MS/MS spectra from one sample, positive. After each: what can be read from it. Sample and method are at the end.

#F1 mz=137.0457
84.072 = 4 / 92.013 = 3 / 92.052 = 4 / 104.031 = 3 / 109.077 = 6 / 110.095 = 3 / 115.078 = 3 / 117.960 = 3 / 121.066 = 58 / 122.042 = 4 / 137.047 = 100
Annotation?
Best ion formula, uncertain: C5H5N4O+. This scan alone may not settle the call. Observed at 0.5 min.

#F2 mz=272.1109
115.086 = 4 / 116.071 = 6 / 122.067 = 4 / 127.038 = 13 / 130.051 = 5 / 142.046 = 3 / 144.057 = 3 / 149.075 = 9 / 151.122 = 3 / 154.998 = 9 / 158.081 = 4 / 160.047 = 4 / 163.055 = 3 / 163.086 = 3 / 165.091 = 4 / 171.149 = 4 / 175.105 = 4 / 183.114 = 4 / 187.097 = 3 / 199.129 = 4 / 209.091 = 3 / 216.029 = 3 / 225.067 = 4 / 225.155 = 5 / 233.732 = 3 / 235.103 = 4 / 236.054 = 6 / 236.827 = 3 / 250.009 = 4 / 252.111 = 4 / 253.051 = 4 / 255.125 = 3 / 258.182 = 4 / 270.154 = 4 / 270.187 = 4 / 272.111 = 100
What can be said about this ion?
Small ions: 158.081 C7H12NO3+, 151.122 C9H15N2+, 116.071 C5H10NO2+, 115.086 C5H11N2O+. Formula: undetermined. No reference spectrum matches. Observed at 0.6 min.

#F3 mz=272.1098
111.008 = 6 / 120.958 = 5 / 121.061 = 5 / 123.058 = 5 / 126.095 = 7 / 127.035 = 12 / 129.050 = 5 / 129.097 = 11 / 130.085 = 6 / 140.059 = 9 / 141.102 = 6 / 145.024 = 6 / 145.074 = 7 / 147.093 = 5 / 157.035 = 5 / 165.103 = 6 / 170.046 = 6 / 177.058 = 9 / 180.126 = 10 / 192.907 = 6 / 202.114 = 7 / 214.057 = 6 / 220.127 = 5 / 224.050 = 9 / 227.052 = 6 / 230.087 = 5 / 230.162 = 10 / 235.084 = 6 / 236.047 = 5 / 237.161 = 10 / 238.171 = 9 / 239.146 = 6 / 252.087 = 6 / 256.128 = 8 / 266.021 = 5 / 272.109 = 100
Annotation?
Best ion formula, uncertain: C10H19NNaO6+. This ion alone may not settle the call. Observed at 0.6 min.

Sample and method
Organism: Homo sapiens
Acquired on: maXis impact HD
Sample metadata: extract: 90% ethanol-water; method: reverse-phase C18 LC-MS, maXis Impact HD qTOF; material: stool (fecal swab)
Project: American Gut Phase 1 - Metabolomics
MassIVE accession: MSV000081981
